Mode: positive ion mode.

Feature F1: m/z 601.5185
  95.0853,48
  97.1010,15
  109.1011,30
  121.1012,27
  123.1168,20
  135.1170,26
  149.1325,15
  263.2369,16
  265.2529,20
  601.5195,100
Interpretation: Ion C39H69O4+, likely [M+H-H2O]+ of C39H70O5; structure open. Observed at 15.6 min.
Peak assignments: 601.5195 = C39H69O4+ (precursor) | 265.2529 = C18H33O+ | 263.2369 = C18H31O+ | 149.1325 = C11H17+ | 135.1170 = C10H15+ | 123.1168 = C9H15+ | 121.1012 = C9H13+ | 109.1011 = C8H13+ | 97.1010 = C7H13+ | 95.0853 = C7H11+

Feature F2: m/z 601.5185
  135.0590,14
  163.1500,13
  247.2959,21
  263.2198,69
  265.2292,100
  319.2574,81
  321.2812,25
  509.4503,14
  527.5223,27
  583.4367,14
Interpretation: Best ion formula, uncertain: C39H69O4+. A better scan would help confirm this. Observed at 15.7 min.

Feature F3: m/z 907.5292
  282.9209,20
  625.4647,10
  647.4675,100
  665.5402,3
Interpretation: Ion formula C47H81NaO13P+; adduct and structure open. A better scan would help confirm this. Observed at 15.7 min.

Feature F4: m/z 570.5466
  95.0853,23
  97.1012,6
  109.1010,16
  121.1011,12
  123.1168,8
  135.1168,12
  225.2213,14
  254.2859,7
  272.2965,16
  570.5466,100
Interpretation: Small ions: 135.1168 C10H15+, 123.1168 C9H15+, 121.1011 C9H13+, 109.1010 C8H13+, 97.1012 C7H13+, 95.0853 C7H11+. Formula: undetermined. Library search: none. Observed at 15.7 min.

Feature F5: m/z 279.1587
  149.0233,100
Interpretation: Ion C16H23O4+, likely [M+H]+ of C16H22O4; structure open. Likely class: Benzene and substituted derivatives. Observed at 15.8 min.
Ranked candidates for C16H22O4 [M+H]+: Dibutyl phthalate, CCCCOC(=O)c1ccccc1C(=O)OCCCC (27%) | Diisobutyl phthalate, CC(C)COC(=O)c1ccccc1C(=O)OCC(C)C (8%) | Octyl hydrogen phthalate, CCCCCCCCOC(=O)c1ccccc1C(=O)O (6%) | not listed (59%)
Peak assignments: 149.0233 = C8H5O3+

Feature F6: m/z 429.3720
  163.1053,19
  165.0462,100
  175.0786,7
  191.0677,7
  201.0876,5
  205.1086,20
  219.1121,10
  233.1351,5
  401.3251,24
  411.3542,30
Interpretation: Ion formula C29H49O2+; adduct and structure open. A better scan would help confirm this. Some main peaks are unassigned, so the spectrum may be mixed. Observed at 15.9 min.

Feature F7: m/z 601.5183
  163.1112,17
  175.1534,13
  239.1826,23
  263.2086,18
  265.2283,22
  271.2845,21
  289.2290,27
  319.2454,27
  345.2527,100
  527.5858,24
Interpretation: Ion formula C39H69O4+; adduct and structure open. A better scan would help confirm this. Some main peaks are unassigned, so the spectrum may be mixed. Observed at 15.9 min.

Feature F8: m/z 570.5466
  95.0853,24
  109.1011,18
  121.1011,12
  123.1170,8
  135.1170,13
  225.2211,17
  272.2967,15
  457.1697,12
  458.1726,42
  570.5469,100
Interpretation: Small ions: 135.1170 C10H15+, 123.1170 C9H15+, 121.1011 C9H13+, 109.1011 C8H13+, 95.0853 C7H11+. Formula: undetermined. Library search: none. Observed at 15.9 min.

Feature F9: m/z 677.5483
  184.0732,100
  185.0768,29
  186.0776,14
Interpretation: Best ion formula, uncertain: C37H76N2O6P+. What was isolated is the M+2 isotope of that ion. Observed at 16.0 min.

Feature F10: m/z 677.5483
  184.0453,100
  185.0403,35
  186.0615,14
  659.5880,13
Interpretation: Best ion formula, uncertain: C37H76N2O6P+. What was isolated is the M+2 isotope of that ion. Observed at 16.0 min.

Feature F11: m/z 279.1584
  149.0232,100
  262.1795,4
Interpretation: Ion C16H23O4+, likely [M+H]+ of C16H22O4; structure open. Likely class: Benzene and substituted derivatives. A better scan would help confirm this. Observed at 16.0 min.
Ranked candidates for C16H22O4 [M+H]+: Diisobutyl phthalate, CC(C)COC(=O)c1ccccc1C(=O)OCC(C)C (27%) | Dibutyl phthalate, CCCCOC(=O)c1ccccc1C(=O)OCCCC (7%) | Octyl hydrogen phthalate, CCCCCCCCOC(=O)c1ccccc1C(=O)O (6%) | not listed (60%)
Peak assignments: 149.0232 = C8H5O3+

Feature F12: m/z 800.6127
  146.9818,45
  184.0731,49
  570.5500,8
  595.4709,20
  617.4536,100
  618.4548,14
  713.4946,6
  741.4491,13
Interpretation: Ion C45H87NO8P+, likely [M+H]+ of C45H86NO8P; structure open. A better scan would help confirm this. Observed at 16.1 min.
Peak assignments: 617.4536 = C34H66O7P+ | 595.4709 = C32H68O7P+ | 184.0731 = C5H15NO4P+

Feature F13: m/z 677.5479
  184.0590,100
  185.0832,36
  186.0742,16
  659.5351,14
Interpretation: Best ion formula, uncertain: C37H76N2O6P+. What was isolated is the M+2 isotope of that ion. Observed at 16.2 min.

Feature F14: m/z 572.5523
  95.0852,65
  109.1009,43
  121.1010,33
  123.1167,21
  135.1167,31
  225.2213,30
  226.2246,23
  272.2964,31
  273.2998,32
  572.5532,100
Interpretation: Small ions: 135.1167 C10H15+, 123.1167 C9H15+, 121.1010 C9H13+, 109.1009 C8H13+, 95.0852 C7H11+. Formula: undetermined. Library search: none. Observed at 16.2 min.

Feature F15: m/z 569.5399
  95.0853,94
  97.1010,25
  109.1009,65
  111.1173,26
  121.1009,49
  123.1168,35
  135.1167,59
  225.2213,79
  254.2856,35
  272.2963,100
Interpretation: Small ions: 135.1167 C10H15+, 123.1168 C9H15+, 121.1009 C9H13+, 111.1173 C8H15+, 109.1009 C8H13+, 97.1010 C7H13+, 95.0853 C7H11+. Formula: undetermined. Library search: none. Observed at 16.2 min.

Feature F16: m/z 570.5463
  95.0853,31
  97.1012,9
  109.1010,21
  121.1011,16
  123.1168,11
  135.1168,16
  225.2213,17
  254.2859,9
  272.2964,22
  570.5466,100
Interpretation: Small ions: 135.1168 C10H15+, 123.1168 C9H15+, 121.1011 C9H13+, 109.1010 C8H13+, 97.1012 C7H13+, 95.0853 C7H11+. Formula: undetermined. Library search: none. Observed at 16.2 min.

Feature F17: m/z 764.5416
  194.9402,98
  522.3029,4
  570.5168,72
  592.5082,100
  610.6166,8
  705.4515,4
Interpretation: Best ion formula, uncertain: C40H79NO10P+. A better scan would help confirm this. Observed at 16.3 min.
Peak assignments: 592.5082 = C33H71NO5P+

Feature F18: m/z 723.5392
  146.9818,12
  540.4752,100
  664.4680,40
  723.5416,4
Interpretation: A weak lead: SM 34:2;O2, C39H77N2O6P, [M+Na]+. Observed at 16.4 min.
Peak assignments: 723.5416 = C39H77N2NaO6P+ (precursor) | 664.4680 = C36H68NNaO6P+ | 146.9818 = C2H5NaO4P+

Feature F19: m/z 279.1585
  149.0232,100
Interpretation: Ion C16H23O4+, likely [M+H]+ of C16H22O4; structure open. Likely class: Benzene and substituted derivatives. Observed at 16.5 min.
Ranked candidates for C16H22O4 [M+H]+: Dibutyl phthalate, CCCCOC(=O)c1ccccc1C(=O)OCCCC (29%) | Diisobutyl phthalate, CC(C)COC(=O)c1ccccc1C(=O)OCC(C)C (8%) | Octyl hydrogen phthalate, CCCCCCCCOC(=O)c1ccccc1C(=O)O (6%) | not listed (57%)
Peak assignments: 149.0232 = C8H5O3+

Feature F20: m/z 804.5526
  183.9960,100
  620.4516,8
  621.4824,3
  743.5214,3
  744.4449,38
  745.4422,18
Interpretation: Best ion formula, uncertain: C46H79NO8P+. A better scan would help confirm this. Observed at 16.6 min.

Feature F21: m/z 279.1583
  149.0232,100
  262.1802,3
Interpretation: Ion C16H23O4+, likely [M+H]+ of C16H22O4; structure open. Likely class: Benzene and substituted derivatives. Observed at 16.6 min.
Ranked candidates for C16H22O4 [M+H]+: Diisobutyl phthalate, CC(C)COC(=O)c1ccccc1C(=O)OCC(C)C (29%) | Dibutyl phthalate, CCCCOC(=O)c1ccccc1C(=O)OCCCC (7%) | Octyl hydrogen phthalate, CCCCCCCCOC(=O)c1ccccc1C(=O)O (6%) | not listed (58%)
Peak assignments: 149.0232 = C8H5O3+

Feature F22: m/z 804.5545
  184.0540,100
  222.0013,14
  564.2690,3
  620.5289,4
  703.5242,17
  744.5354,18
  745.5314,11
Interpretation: Best ion formula, uncertain: C46H79NO8P+. A better scan would help confirm this. Observed at 16.7 min.

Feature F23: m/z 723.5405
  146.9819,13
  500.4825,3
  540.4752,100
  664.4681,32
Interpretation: A weak lead: SM 34:2;O2, C39H77N2O6P, [M+Na]+. Observed at 16.7 min.
Peak assignments: 664.4681 = C36H68NNaO6P+ | 146.9819 = C2H5NaO4P+

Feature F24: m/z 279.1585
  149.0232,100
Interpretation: Ion C16H23O4+, likely [M+H]+ of C16H22O4; structure open. Likely class: Benzene and substituted derivatives. Observed at 16.8 min.
Ranked candidates for C16H22O4 [M+H]+: Dibutyl phthalate, CCCCOC(=O)c1ccccc1C(=O)OCCCC (28%) | Diisobutyl phthalate, CC(C)COC(=O)c1ccccc1C(=O)OCC(C)C (8%) | Octyl hydrogen phthalate, CCCCCCCCOC(=O)c1ccccc1C(=O)O (7%) | not listed (57%)
Peak assignments: 149.0232 = C8H5O3+

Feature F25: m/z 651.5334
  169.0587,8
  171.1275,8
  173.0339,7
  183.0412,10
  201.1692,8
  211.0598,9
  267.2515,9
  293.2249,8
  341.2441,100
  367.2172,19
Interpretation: Ion formula C43H71O4+; adduct and structure open. A better scan would help confirm this. Observed at 16.8 min.

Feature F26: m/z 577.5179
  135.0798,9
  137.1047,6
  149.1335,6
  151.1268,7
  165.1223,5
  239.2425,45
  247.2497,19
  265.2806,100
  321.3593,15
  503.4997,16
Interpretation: Best ion formula, uncertain: C37H69O4+. A better scan would help confirm this. Observed at 16.8 min.

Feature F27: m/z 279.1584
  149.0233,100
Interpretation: Ion C16H23O4+, likely [M+H]+ of C16H22O4; structure open. Likely class: Benzene and substituted derivatives. Observed at 17.0 min.
Ranked candidates for C16H22O4 [M+H]+: Dibutyl phthalate, CCCCOC(=O)c1ccccc1C(=O)OCCCC (27%) | Diisobutyl phthalate, CC(C)COC(=O)c1ccccc1C(=O)OCC(C)C (7%) | Octyl hydrogen phthalate, CCCCCCCCOC(=O)c1ccccc1C(=O)O (7%) | not listed (59%)
Peak assignments: 149.0233 = C8H5O3+

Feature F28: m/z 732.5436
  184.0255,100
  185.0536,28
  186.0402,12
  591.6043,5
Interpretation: Best ion formula, uncertain: C40H77NO8P+. What was isolated is the M+2 isotope of that ion. Observed at 17.1 min.

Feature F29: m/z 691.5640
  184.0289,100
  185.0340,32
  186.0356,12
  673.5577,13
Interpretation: Likely inorganic or metal-containing ion. A better scan would help confirm this. Observed at 17.2 min.

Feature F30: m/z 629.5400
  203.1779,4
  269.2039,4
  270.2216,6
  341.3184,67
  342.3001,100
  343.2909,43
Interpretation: Best ion formula, uncertain: C41H71O4+. What was isolated is the M+2 isotope of that ion. Observed at 17.2 min.

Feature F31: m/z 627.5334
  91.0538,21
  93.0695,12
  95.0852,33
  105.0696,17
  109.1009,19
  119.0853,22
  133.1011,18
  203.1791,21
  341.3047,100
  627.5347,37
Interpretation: Best ion formula, uncertain: C41H71O4+. Observed at 17.3 min.
Peak assignments: 627.5347 = C41H71O4+ (precursor) | 341.3047 = C21H41O3+ | 203.1791 = C15H23+ | 133.1011 = C10H13+ | 119.0853 = C9H11+ | 109.1009 = C8H13+ | 105.0696 = C8H9+ | 95.0852 = C7H11+ | 93.0695 = C7H9+ | 91.0538 = C7H7+

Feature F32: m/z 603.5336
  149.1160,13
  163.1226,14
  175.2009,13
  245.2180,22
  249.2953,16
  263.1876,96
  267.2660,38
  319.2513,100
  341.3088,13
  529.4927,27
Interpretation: Best ion formula, uncertain: C39H71O4+. A better scan would help confirm this. Observed at 17.4 min.

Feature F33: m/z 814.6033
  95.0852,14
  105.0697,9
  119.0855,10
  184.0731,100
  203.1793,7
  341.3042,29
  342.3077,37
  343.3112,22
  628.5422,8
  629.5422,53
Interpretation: Small ions: 119.0855 C9H11+, 105.0697 C8H9+, 95.0852 C7H11+. Formula: undetermined. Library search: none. Observed at 17.6 min.

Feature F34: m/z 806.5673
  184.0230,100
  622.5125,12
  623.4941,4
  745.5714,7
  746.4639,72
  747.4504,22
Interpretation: Ion C46H81NO8P+, likely [M+H]+ of C46H80NO8P; structure open. Observed at 17.7 min.
Peak assignments: 184.0230 = C7H6NO5+

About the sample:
Species: Homo sapiens
Acquired on: LTQ Velos ETD
Study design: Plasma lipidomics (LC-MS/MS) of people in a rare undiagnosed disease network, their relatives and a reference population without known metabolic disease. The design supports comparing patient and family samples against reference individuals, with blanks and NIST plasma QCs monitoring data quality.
Material: blood plasma
Method: LC-MS/MS lipidomics positive mode
Clinical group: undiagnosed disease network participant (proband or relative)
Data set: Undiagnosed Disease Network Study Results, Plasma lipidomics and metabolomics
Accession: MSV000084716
